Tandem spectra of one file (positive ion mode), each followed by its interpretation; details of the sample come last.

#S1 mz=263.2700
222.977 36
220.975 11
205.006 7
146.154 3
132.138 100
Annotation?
Ion formula probably C14H35N2O2+. Estimated probability 0.81. tR 5121 s.
Assigned peaks: m/z 132.138 C7H18NO+ (loss of C7H17NO)

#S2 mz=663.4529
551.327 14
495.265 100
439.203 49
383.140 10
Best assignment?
Likely Tris(2,4-di-tert-butylphenyl)phosphate, CC(C)(C)c1ccc(OP(=O)(Oc2ccc(C(C)(C)C)cc2C(C)(C)C)Oc2ccc(C(C)(C)C)cc2C(C)(C)C)c(C(C)(C)C)c1 or a close isomer (C42H63O4P, [M+H]+). Class: Organic phosphoric acids and derivatives. Estimated probability 0.83. tR 5124 s.
Assigned peaks: m/z 383.140 C22H24O4P+ | m/z 439.203 C26H32O4P+ | m/z 495.265 C30H40O4P+ (loss of C12H24) | m/z 551.327 C34H48O4P+ (loss of C8H16)
Possible structures for C42H63O4P [M+H]+ (probability): Tris(2,4-di-tert-butylphenyl)phosphate, CC(C)(C)c1ccc(OP(=O)(Oc2ccc(C(C)(C)C)cc2C(C)(C)C)Oc2ccc(C(C)(C)C)cc2C(C)(C)C)c(C(C)(C)C)c1 (0.43) | tris(3,5-ditert-butylphenyl) phosphate, CC(C)(C)c1cc(OP(=O)(Oc2cc(C(C)(C)C)cc(C(C)(C)C)c2)Oc2cc(C(C)(C)C)cc(C(C)(C)C)c2)cc(C(C)(C)C)c1 (0.03) | something else (0.54)

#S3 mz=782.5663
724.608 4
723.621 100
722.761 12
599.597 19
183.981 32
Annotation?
Ion formula probably C44H81NO8P+. Some main peaks are unassigned, so the spectrum may be mixed. tR 5221 s.

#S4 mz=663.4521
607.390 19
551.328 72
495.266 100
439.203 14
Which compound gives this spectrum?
[M+H]+ of C42H63O4P, probably Tris(2,4-di-tert-butylphenyl)phosphate, CC(C)(C)c1ccc(OP(=O)(Oc2ccc(C(C)(C)C)cc2C(C)(C)C)Oc2ccc(C(C)(C)C)cc2C(C)(C)C)c(C(C)(C)C)c1. Estimated probability 0.80. tR 5183 s.
Assigned peaks: m/z 439.203 C26H32O4P+ | m/z 495.266 C30H40O4P+ (loss of C12H24) | m/z 551.328 C34H48O4P+ (loss of C8H16) | m/z 607.390 C38H56O4P+ (loss of C4H8)
Possible structures for C42H63O4P [M+H]+ (probability): Tris(2,4-di-tert-butylphenyl)phosphate, CC(C)(C)c1ccc(OP(=O)(Oc2ccc(C(C)(C)C)cc2C(C)(C)C)Oc2ccc(C(C)(C)C)cc2C(C)(C)C)c(C(C)(C)C)c1 (0.80) | tris(3,5-ditert-butylphenyl) phosphate, CC(C)(C)c1cc(OP(=O)(Oc2cc(C(C)(C)C)cc(C(C)(C)C)c2)Oc2cc(C(C)(C)C)cc(C(C)(C)C)c2)cc(C(C)(C)C)c1 (0.04) | something else (0.16)

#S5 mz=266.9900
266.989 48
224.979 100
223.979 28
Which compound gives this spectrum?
Reads as inorganic or metal-containing ion. Estimated probability 0.80. tR 5162 s.

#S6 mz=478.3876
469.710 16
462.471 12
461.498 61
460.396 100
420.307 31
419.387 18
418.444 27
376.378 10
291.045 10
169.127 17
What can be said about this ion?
Ion formula probably C29H52NO4+. Some main peaks are unassigned, so the spectrum may be mixed. tR 5147 s.

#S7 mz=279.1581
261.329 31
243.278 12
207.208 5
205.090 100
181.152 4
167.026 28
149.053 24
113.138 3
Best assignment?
Ion formula probably C16H23O4+. Some main peaks are unassigned, so the spectrum may be mixed. tR 5170 s.

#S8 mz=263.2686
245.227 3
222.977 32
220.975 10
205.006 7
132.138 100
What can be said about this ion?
Ion formula probably C14H35N2O2+. Estimated probability 0.81. tR 5182 s.
Assigned peaks: m/z 132.138 C7H18NO+ (loss of C7H17NO)

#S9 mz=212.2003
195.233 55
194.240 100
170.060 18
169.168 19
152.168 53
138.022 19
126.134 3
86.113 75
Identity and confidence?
Ion formula probably C13H26NO+. Some main peaks are unassigned, so the spectrum may be mixed. tR 5149 s.

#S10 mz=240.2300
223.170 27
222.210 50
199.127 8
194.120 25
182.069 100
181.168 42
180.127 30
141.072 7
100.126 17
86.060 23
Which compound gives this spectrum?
No confident match or formula. tR 5161 s.

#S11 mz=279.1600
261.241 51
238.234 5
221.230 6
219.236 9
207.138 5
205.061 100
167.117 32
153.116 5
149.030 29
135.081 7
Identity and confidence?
Ion formula probably C16H23O4+. This scan alone may not settle the call. Some main peaks are unassigned, so the spectrum may be mixed. tR 5108 s.

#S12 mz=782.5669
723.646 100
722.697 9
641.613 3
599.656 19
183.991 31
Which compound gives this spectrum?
Ion formula probably C44H81NO8P+. Some main peaks are unassigned, so the spectrum may be mixed. tR 5160 s.

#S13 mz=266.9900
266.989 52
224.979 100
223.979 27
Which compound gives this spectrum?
Reads as inorganic or metal-containing ion. Estimated probability 0.80. tR 5224 s.

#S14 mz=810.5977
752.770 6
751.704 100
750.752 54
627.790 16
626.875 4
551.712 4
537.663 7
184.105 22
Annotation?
Ion formula probably C46H85NO8P+. This scan alone may not settle the call. Some main peaks are unassigned, so the spectrum may be mixed. tR 5187 s.

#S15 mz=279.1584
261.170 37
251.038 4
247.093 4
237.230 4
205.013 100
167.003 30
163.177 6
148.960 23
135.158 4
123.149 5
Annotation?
Composition C16H23O4+; not identified further. This scan alone may not settle the call. Some main peaks are unassigned, so the spectrum may be mixed. tR 5231 s.

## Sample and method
Species: Papio anubis
Instrument: LTQ Orbitrap Velos (Thermo Scientific)
Study design: Study of how moderate maternal nutrient restriction causing intrauterine growth restriction affects fetal baboon cardiac tissue. Lipidomics of fetal heart tissue was done, with fetuses from control-fed or 70% diet-restricted mothers.
Sample metadata: material: fetal cardiac tissue
Dataset: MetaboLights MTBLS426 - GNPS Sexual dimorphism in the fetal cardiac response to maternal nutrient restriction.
